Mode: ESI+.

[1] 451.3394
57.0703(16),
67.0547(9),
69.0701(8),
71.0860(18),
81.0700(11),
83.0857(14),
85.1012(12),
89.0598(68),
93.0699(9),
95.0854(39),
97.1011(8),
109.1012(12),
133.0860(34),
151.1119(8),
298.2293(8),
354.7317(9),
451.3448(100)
Fragments with one fitting formula: 151.1119 C10H15O+, 133.0860 C6H13O3+, 109.1012 C8H13+, 97.1011 C7H13+, 95.0854 C7H11+, 93.0699 C7H9+, 89.0598 C4H9O2+, 85.1012 C6H13+, 83.0857 C6H11+, 81.0700 C6H9+, 71.0860 C5H11+, 69.0701 C5H9+, 67.0547 C5H7+, 57.0703 C4H9+. Ranked ion formulas (unconfirmed): C25H48NaO5+ 0.11. Elutes at 7.9 min.

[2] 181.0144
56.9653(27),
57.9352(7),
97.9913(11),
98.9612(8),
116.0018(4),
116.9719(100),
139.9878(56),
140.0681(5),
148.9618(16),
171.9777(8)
Likely inorganic or metal-containing ion. (p = 0.80). Elutes at 8.0 min.

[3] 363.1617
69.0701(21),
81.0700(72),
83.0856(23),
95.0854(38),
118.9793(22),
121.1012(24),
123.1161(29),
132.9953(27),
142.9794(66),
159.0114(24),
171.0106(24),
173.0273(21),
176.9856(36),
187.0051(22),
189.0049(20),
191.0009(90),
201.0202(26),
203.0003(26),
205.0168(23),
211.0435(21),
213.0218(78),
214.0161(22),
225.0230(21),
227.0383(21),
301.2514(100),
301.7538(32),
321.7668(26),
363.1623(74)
Fragments with one fitting formula: 121.1012 C9H13+, 95.0854 C7H11+, 83.0856 C6H11+, 81.0700 C6H9+, 69.0701 C5H9+. Elutes at 7.9 min.

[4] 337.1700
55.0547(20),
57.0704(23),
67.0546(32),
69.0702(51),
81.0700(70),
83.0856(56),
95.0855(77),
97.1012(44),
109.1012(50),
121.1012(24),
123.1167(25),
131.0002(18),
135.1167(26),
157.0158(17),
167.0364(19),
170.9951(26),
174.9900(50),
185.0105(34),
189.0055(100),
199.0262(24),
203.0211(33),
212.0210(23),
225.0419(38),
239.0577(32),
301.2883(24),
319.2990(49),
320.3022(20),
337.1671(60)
Fragments with one fitting formula: 135.1167 C10H15+, 123.1167 C9H15+, 121.1012 C9H13+, 109.1012 C8H13+, 97.1012 C7H13+, 95.0855 C7H11+, 83.0856 C6H11+, 81.0700 C6H9+, 69.0702 C5H9+, 67.0546 C5H7+, 57.0704 C4H9+, 55.0547 C4H7+. Elutes at 7.9 min.

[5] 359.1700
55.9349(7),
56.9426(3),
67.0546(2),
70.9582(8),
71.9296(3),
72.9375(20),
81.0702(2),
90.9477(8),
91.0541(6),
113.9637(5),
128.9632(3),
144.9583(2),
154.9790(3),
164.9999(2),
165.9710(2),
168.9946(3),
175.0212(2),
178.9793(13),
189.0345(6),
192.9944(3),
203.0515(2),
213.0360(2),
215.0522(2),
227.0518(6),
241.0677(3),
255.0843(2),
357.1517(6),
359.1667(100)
Likely iron adduct ion: FeC17H35O2S+. (p = 0.77). Elutes at 7.9 min.

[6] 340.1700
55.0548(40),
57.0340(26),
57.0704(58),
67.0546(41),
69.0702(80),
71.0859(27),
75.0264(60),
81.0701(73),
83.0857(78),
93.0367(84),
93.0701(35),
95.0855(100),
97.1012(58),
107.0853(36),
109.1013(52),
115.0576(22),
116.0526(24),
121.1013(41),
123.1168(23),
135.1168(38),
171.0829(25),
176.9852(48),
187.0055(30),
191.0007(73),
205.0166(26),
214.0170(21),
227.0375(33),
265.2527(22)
Fragments with one fitting formula: 135.1168 C10H15+, 123.1168 C9H15+, 121.1013 C9H13+, 109.1013 C8H13+, 107.0853 C8H11+, 97.1012 C7H13+, 95.0855 C7H11+, 93.0701 C7H9+, 83.0857 C6H11+, 81.0701 C6H9+, 71.0859 C5H11+, 69.0702 C5H9+, 67.0546 C5H7+, 57.0704 C4H9+, 57.0340 C3H5O+, 55.0548 C4H7+. Elutes at 7.9 min.

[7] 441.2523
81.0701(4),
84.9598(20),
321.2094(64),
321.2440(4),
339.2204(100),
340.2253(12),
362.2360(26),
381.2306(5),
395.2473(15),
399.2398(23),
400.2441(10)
Precursor loses CH2O2 to 395.2473. Ranked ion formulas (unconfirmed): C21H37N4O4S+ 0.11. Elutes at 8.0 min.

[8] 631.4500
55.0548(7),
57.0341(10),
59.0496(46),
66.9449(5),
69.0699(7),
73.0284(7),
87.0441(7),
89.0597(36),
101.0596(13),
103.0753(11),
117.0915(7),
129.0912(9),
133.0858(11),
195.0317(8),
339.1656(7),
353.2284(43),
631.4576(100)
Fragments with one fitting formula: 133.0858 C6H13O3+, 129.0912 C7H13O2+, 117.0915 C6H13O2+, 103.0753 C5H11O2+, 101.0596 C5H9O2+, 89.0597 C4H9O2+, 87.0441 C4H7O2+, 73.0284 C3H5O2+, 69.0699 C5H9+, 59.0496 C3H7O+, 57.0341 C3H5O+, 55.0548 C4H7+. Elutes at 7.9 min.

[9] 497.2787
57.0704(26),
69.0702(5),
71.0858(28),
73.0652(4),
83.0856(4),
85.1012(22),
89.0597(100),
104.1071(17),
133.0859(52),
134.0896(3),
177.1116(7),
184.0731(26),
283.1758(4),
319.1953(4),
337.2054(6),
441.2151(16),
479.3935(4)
Composition C28H43NaO4P+; not identified further. This ion alone may not settle the call. Elutes at 7.9 min.

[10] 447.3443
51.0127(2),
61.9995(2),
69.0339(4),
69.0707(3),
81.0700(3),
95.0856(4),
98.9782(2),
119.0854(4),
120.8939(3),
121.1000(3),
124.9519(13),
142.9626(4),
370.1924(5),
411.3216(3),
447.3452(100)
Tentative composition C28H47O4+. A better scan would help confirm this. Elutes at 7.9 min.

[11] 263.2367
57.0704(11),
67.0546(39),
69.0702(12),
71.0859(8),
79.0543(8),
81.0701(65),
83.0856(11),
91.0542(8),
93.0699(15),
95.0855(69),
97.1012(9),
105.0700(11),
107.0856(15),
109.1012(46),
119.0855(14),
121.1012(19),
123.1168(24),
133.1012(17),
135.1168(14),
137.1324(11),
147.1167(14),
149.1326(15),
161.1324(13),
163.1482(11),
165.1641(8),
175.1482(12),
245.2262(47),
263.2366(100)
Composition C18H31O+; not identified further. (p = 1.00). Elutes at 8.0 min.
Peak assignments: 57.0704 = C4H9+; 67.0546 = C5H7+ (C13H24O lost); 69.0702 = C5H9+ (C13H22O lost); 71.0859 = C5H11+ (C13H20O lost); 79.0543 = C6H7+ (C12H24O lost); 81.0701 = C6H9+ (C12H22O lost); 83.0856 = C6H11+ (C12H20O lost); 91.0542 = C7H7+ (C11H24O lost); 93.0699 = C7H9+ (C11H22O lost); 95.0855 = C7H11+ (C11H20O lost); 97.1012 = C7H13+ (C11H18O lost); 105.0700 = C8H9+ (C10H22O lost); 107.0856 = C8H11+ (C10H20O lost); 109.1012 = C8H13+ (C10H18O lost); 119.0855 = C9H11+ (C9H20O lost); 121.1012 = C9H13+ (C9H18O lost); 123.1168 = C9H15+ (C9H16O lost); 133.1012 = C10H13+ (C8H18O lost); 135.1168 = C10H15+ (C8H16O lost); 137.1324 = C10H17+ (C8H14O lost); 147.1167 = C11H15+ (C7H16O lost); 149.1326 = C11H17+ (C7H14O lost); 161.1324 = C12H17+ (C6H14O lost); 163.1482 = C12H19+ (C6H12O lost); 165.1641 = C12H21+ (C6H10O lost); 175.1482 = C13H19+ (C5H12O lost); 245.2262 = C18H29+ (H2O lost); 263.2366 = precursor

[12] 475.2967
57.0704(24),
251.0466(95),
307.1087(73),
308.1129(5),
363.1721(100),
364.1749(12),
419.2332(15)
Ion C28H44O4P+, likely [M+H]+ of C28H43O4P; structure open. Likely class: Organic phosphoric acids and derivatives. (p = 0.89). Elutes at 7.9 min.
Structure candidates for C28H43O4P [M+H]+, most likely first: bis(2,4-ditert-butylphenyl) hydrogen phosphate, CC(C)(C)c1ccc(OP(=O)(O)Oc2ccc(C(C)(C)C)cc2C(C)(C)C)c(C(C)(C)C)c1 (0.30); bis(2,6-ditert-butylphenyl) hydrogen phosphate, CC(C)(C)c1cccc(C(C)(C)C)c1OP(=O)(O)Oc1c(C(C)(C)C)cccc1C(C)(C)C (0.07); CC(C)(C)CC(C)(C)c1ccc(OP(=O)(O)Oc2ccc(C(C)(C)CC(C)(C)C)cc2)cc1 (0.04); bis(3,5-ditert-butylphenyl) hydrogen phosphate, CC(C)(C)c1cc(OP(=O)(O)Oc2cc(C(C)(C)C)cc(C(C)(C)C)c2)cc(C(C)(C)C)c1 (0.03); other (0.56)
Peak assignments: 57.0704 = C4H9+; 251.0466 = C12H12O4P+; 307.1087 = C16H20O4P+ (C12H24 lost); 363.1721 = C20H28O4P+ (C8H16 lost); 419.2332 = C24H36O4P+ (C4H8 lost)

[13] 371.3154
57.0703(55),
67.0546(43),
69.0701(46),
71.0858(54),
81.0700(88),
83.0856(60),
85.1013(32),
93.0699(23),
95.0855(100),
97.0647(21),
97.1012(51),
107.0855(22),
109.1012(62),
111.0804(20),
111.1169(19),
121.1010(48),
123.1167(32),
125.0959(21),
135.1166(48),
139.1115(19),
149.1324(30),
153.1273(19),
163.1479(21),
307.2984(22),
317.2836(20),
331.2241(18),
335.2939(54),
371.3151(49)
[M+H]+ of C22H42O4; probably Docosanedioate, O=C(O)CCCCCCCCCCCCCCCCCCCCC(=O)O or a near isomer. (p = 0.70). Elutes at 7.9 min.
Structure candidates for C22H42O4 [M+H]+, most likely first: Docosanedioate, O=C(O)CCCCCCCCCCCCCCCCCCCCC(=O)O (0.70); other (0.30)
Peak assignments: 57.0703 = C4H9+; 67.0546 = C5H7+; 69.0701 = C5H9+; 71.0858 = C5H11+; 81.0700 = C6H9+; 83.0856 = C6H11+; 85.1013 = C6H13+; 93.0699 = C7H9+; 95.0855 = C7H11+; 97.0647 = C6H9O+; 97.1012 = C7H13+; 107.0855 = C8H11+; 109.1012 = C8H13+; 111.0804 = C7H11O+; 111.1169 = C8H15+; 121.1010 = C9H13+; 123.1167 = C9H15+; 125.0959 = C8H13O+; 135.1166 = C10H15+; 139.1115 = C9H15O+; 149.1324 = C11H17+; 153.1273 = C10H17O+; 163.1479 = C12H19+; 307.2984 = C21H39O+ (CH2O2 + H2O lost); 317.2836 = C22H37O+ (3 H2O lost); 335.2939 = C22H39O2+ (2 H2O lost); 371.3151 = precursor

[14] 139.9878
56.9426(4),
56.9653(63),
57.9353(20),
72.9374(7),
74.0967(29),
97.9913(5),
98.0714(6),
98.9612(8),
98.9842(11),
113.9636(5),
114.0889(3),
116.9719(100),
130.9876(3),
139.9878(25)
Likely inorganic or metal-containing ion. (p = 0.80). Elutes at 8.0 min.

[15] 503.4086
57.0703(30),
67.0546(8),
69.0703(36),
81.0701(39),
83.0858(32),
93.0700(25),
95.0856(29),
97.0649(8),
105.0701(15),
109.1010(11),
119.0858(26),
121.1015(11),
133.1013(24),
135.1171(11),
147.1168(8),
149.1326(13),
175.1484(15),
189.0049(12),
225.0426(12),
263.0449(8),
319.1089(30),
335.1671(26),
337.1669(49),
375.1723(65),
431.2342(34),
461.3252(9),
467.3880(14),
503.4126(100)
Precursor loses 2 H2O to 467.3880. Fragments with one fitting formula: 149.1326 C11H17+, 147.1168 C11H15+, 135.1171 C10H15+, 133.1013 C10H13+, 121.1015 C9H13+, 119.0858 C9H11+, 109.1010 C8H13+, 105.0701 C8H9+, 97.0649 C6H9O+, 95.0856 C7H11+, 93.0700 C7H9+, 83.0858 C6H11+, 81.0701 C6H9+, 69.0703 C5H9+, 67.0546 C5H7+, 57.0703 C4H9+. Elutes at 7.9 min.

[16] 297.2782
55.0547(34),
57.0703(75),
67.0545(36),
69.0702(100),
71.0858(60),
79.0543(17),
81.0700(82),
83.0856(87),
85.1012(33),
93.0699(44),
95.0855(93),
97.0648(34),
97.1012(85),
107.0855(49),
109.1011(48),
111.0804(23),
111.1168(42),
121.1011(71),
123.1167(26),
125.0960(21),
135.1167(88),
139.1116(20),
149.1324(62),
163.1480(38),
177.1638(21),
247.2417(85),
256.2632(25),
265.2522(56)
A weak lead: FA 18:1 methyl ester, C19H36O2, [M+H]+. (p = 0.65). Elutes at 8.0 min.
Peak assignments: 55.0547 = C4H7+; 57.0703 = C4H9+; 67.0545 = C5H7+; 69.0702 = C5H9+; 71.0858 = C5H11+; 79.0543 = C6H7+; 81.0700 = C6H9+; 83.0856 = C6H11+; 85.1012 = C6H13+; 93.0699 = C7H9+; 95.0855 = C7H11+; 97.0648 = C6H9O+; 97.1012 = C7H13+; 107.0855 = C8H11+ (C11H26O2 lost); 109.1011 = C8H13+ (C11H24O2 lost); 111.0804 = C7H11O+ (C12H26O lost); 111.1168 = C8H15+ (C11H22O2 lost); 121.1011 = C9H13+ (C10H24O2 lost); 123.1167 = C9H15+ (C10H22O2 lost); 125.0960 = C8H13O+ (C11H24O lost); 135.1167 = C10H15+ (C9H22O2 lost); 139.1116 = C9H15O+ (C10H22O lost); 149.1324 = C11H17+ (C8H20O2 lost); 163.1480 = C12H19+ (C7H18O2 lost); 247.2417 = C18H31+ (CH6O2 lost); 265.2522 = C18H33O+ (CH4O lost)

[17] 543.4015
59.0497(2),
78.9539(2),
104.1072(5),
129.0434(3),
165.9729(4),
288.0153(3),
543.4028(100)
Tentative composition C32H56NaO5+. This ion alone may not settle the call. Elutes at 7.9 min.

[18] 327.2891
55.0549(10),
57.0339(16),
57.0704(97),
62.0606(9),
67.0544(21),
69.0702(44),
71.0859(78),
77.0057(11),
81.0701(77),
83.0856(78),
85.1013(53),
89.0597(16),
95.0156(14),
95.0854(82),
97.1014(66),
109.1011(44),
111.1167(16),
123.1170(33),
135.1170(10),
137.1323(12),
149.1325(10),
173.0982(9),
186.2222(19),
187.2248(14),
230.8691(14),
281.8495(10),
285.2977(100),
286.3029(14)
Composition C20H39O3+; not identified further. Likely class: Glycerolipids. (p = 1.00). Elutes at 8.0 min.
Peak assignments: 55.0549 = C4H7+; 57.0339 = C3H5O+; 57.0704 = C4H9+; 67.0544 = C5H7+; 69.0702 = C5H9+; 71.0859 = C5H11+; 81.0701 = C6H9+; 83.0856 = C6H11+; 85.1013 = C6H13+; 95.0854 = C7H11+; 97.1014 = C7H13+; 109.1011 = C8H13+; 111.1167 = C8H15+; 123.1170 = C9H15+; 135.1170 = C10H15+ (C10H24O3 lost); 137.1323 = C10H17+ (C10H22O3 lost); 149.1325 = C11H17+ (C9H22O3 lost)

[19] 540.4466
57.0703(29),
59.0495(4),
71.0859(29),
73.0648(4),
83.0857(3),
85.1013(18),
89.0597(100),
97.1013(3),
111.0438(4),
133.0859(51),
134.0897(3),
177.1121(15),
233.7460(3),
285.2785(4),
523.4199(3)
[M+NH4]+ of C28H58O8; a weak lead is CCCCCCCCCCCCCCOCCOCCOCCOCCOCCOCCOCCO or something close to it. Likely class: Organooxygen compounds. (p = 0.61). Elutes at 7.9 min.
Structure candidates for C28H58O8 [M+NH4]+, most likely first: CCCCCCCCCCCCCCOCCOCCOCCOCCOCCOCCOCCO (0.61); other (0.39)
Peak assignments: 57.0703 = C4H9+; 71.0859 = C5H11+; 85.1013 = C6H13+

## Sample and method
Sample origin: Mus musculus
Mass spectrometer: Q Exactive
Extract: methanol-water (4:1)
Material: serum
Method: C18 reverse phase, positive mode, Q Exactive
Treatment: control (no sleep deprivation)
Health: healthy
Strain: C57BL/6N
Project: ONR Primary - plasma
Keywords: sleep, GNPS, plasma, metabolomics
MassIVE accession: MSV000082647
